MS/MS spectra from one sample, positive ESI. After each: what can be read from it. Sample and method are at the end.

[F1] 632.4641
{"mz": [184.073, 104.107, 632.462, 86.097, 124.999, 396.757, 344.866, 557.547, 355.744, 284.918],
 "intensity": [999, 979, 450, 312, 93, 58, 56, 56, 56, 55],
 "ann": ["C5H15NO4P+", "C5H14NO+", "C34H67NO7P+ (precursor)", "C5H12N+", "C2H6O4P+", "", "", "", "", ""]}
Result: Tentatively the lipid LPC 26:2 (C34H66NO7P, [M+H]+). Estimated probability 0.69. Retention 5.4 min.

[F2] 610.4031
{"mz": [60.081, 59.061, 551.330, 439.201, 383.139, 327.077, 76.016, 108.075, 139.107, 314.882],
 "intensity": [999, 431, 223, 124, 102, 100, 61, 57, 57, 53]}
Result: Neutral losses: C3H9N to 551.330. By mass alone: 60.081 C3H10N+. Retention 5.7 min.

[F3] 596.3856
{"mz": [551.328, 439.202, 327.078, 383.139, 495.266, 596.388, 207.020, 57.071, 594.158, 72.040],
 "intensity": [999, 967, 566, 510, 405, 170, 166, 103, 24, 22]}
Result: Neutral losses: C2H7N to 551.328. By mass alone: 57.071 C4H9+. Retention 5.8 min.

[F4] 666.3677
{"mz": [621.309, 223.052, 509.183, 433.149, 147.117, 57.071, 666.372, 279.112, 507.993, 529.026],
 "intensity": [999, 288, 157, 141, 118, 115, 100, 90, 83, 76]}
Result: By mass alone: 147.117 C11H15+, 57.071 C4H9+. Retention 6.0 min.

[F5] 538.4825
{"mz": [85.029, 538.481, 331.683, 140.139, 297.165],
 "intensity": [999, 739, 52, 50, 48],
 "ann": ["C4H5O2+", "C33H64NO4+ (precursor)", "", "", ""]}
Result: Tentative composition C33H64NO4+. Estimated probability 0.53. Retention 6.3 min.

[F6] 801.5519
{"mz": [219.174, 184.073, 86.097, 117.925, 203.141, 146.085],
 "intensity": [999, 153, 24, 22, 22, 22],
 "ann": ["C15H23O+", "C7H10N3O3+", "", "", "", ""]}
Result: Tentative composition C48H73N4O6+. Estimated probability 0.64. Retention 6.4 min.
Ranked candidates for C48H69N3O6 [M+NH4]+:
  Irganox 3114, CC(C)(C)c1cc(Cn2c(=O)n(Cc3cc(C(C)(C)C)c(O)c(C(C)(C)C)c3)c(=O)n(Cc3cc(C(C)(C)C)c(O)c(C(C)(C)C)c3)c2=O)cc(C(C)(C)C)c1O (30%)
  none of these (70%)

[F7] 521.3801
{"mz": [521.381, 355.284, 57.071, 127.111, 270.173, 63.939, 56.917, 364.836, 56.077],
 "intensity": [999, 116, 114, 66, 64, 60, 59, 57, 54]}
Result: Tentative composition C29H54NaO6+. Retention 7.3 min.

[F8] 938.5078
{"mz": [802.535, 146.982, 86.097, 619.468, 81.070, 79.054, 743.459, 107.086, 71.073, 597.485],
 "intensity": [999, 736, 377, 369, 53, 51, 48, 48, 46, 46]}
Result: By mass alone: 86.097 C5H12N+, 81.070 C6H9+, 79.054 C6H7+. Retention 7.6 min.

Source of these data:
Organism: Homo sapiens
Acquired on: Q-Exactive HF
Run details: treatment: before mindfulness training (control); time: before training
Data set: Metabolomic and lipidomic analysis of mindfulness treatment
